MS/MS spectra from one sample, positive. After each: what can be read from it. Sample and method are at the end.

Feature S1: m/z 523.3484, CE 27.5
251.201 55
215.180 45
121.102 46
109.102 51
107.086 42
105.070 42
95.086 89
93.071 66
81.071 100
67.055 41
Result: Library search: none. No formula scored well. Small ions: 121.102 C9H13+, 109.102 C8H13+, 107.086 C8H11+, 105.070 C8H9+, 95.086 C7H11+, 93.071 C7H9+.

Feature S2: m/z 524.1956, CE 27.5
223.043 5 C11H11O3S+
209.081 8 C11H13O4+
193.086 100 C11H13O3+
165.091 16 C10H13O2+
150.068 7
137.060 8 C8H9O2+
133.065 19 C9H9O+
105.070 20 C8H9+
91.055 6 C7H7+
79.055 6 C6H7+
Result: Best ion formula, uncertain: C25H34NO9S+.

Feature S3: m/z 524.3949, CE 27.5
489.358 38 C30H49O5+ (H2O + NH3 lost)
335.258 69 C21H35O3+ (C9H19NO3 lost)
229.144 66 C12H21O4+
173.118 20 C9H17O3+
109.102 65 C8H13+
95.086 22 C7H11+
93.070 24 C7H9+
81.071 38 C6H9+
79.055 20 C6H7+
67.055 100 C5H7+
Result: Best ion formula, uncertain: C30H54NO6+.

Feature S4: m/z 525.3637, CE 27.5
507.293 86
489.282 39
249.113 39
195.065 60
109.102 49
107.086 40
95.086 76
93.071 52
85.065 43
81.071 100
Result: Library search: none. No formula scored well. Small ions: 109.102 C8H13+, 107.086 C8H11+, 95.086 C7H11+, 93.071 C7H9+, 85.065 C5H9O+.

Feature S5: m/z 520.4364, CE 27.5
440.293 100
340.239 40
221.153 38 C14H21O2+
171.102 96 C9H15O3+
163.112 38 C11H15O+
119.086 53 C9H11+
109.102 50 C8H13+
107.086 53 C8H11+
95.086 48 C7H11+
81.071 38 C6H9+
Result: Ion C32H58NO4+, likely [M+NH4]+ of C32H54O4; structure open.

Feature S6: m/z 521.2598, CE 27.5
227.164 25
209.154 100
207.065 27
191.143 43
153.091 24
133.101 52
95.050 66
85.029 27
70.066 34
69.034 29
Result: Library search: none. No formula scored well. Small ions: 153.091 C9H13O2+, 133.101 C10H13+, 95.050 C6H7O+.

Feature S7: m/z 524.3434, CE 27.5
506.332 54 C25H48NO9+ (H2O lost)
344.280 61 C19H38NO4+ (C6H12O6 lost)
326.269 100 C19H36NO3+ (C6H14O7 lost)
308.258 69
290.248 25
86.061 86 C4H8NO+
85.029 19 C4H5O2+
74.061 23 C3H8NO+
72.045 46 C3H6NO+
58.066 42 C3H8N+
Result: Best ion formula, uncertain: C25H50NO10+.
Possible structures for C25H49NO10 [M+H]+ (probability): 0.14 CCCCCCCCCCCCCNC1C(CO)OC(OC2OC(CO)C(O)C(O)C2O)C(O)C1O; 0.86 other

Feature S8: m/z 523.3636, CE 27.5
261.222 71 C18H29O+
245.139 83 C12H21O5+
227.128 72 C12H19O4+
189.112 67 C9H17O4+
125.096 71 C8H13O+
97.102 83 C7H13+
95.086 65 C7H11+
81.071 100 C6H9+
67.055 92 C5H7+
55.055 71 C4H7+
Result: Best ion formula, uncertain: C30H51O7+.

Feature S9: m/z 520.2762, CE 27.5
201.164 79 C15H21+
159.117 70 C12H15+
145.101 74 C11H13+
121.102 100 C9H13+
119.086 62 C9H11+
107.086 69 C8H11+
105.070 86 C8H9+
93.071 78 C7H9+
88.076 79
81.071 71 C6H9+
Result: Best ion formula, uncertain: C24H42NO11+.

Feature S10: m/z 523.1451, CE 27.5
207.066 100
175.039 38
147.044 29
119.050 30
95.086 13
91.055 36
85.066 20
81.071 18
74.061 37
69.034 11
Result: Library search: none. No formula scored well. Small ions: 95.086 C7H11+.

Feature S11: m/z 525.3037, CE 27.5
525.304 100 C26H46NaO9+ (precursor)
347.256 23 C20H36NaO3+ (C6H10O6 lost)
345.241 11 C20H34NaO3+ (C6H12O6 lost)
107.086 2 C8H11+
105.071 1 C8H9+
98.976 1
95.086 1 C7H11+
91.055 2 C7H7+
81.071 2 C6H9+
55.055 1 C4H7+
Result: Best ion formula, uncertain: C26H46NaO9+.

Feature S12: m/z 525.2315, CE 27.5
525.229 100 C24H38NaO11+ (precursor)
481.242 32 C23H38NaO9+ (CO2 lost)
439.231 6 C21H36NaO8+ (C3H2O3 lost)
289.053 32 C9H14NaO9+
287.037 6 C9H12NaO9+
277.178 5 C15H26NaO3+
259.168 5 C15H24NaO2+
95.086 4 C7H11+
88.076 5
81.071 5 C6H9+
Result: Ion C24H38NaO11+, likely [M+Na]+ of C24H38O11; structure open.

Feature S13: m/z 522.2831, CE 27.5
337.274 100 C21H37O3+ (C3H8NO6P lost)
184.074 27 C5H15NO4P+
125.000 11 C2H6O4P+
104.107 28 C5H14NO+
95.086 17 C7H11+
86.097 18 C5H12N+
81.071 28 C6H9+
69.071 15 C5H9+
67.055 28 C5H7+
55.055 12 C4H7+
Result: A weak lead: LPS 18:2, C24H44NO9P, [M+H]+. The call may need more than this one scan.

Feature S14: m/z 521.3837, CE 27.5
521.384 59 C31H53O6+ (precursor)
227.128 100 C12H19O4+
163.112 47 C11H15O+
145.101 23 C11H13+
135.117 33 C10H15+
95.086 39 C7H11+
93.070 28 C7H9+
81.071 23 C6H9+
67.055 20 C5H7+
57.071 23 C4H9+
Result: Best ion formula, uncertain: C31H53O6+.

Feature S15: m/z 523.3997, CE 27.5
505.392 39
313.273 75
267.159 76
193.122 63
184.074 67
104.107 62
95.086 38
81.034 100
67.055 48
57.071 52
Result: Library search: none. No formula scored well. Small ions: 104.107 C5H14NO+. Often a marker: 104.107 (choline); isomers are possible.

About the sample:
Species named by the depositors: Phyllostachys edulis
Instrument: Q Exactive
Project: Reference metabolome of Phyllostachys edulis, several tissues, redundant spectra removed
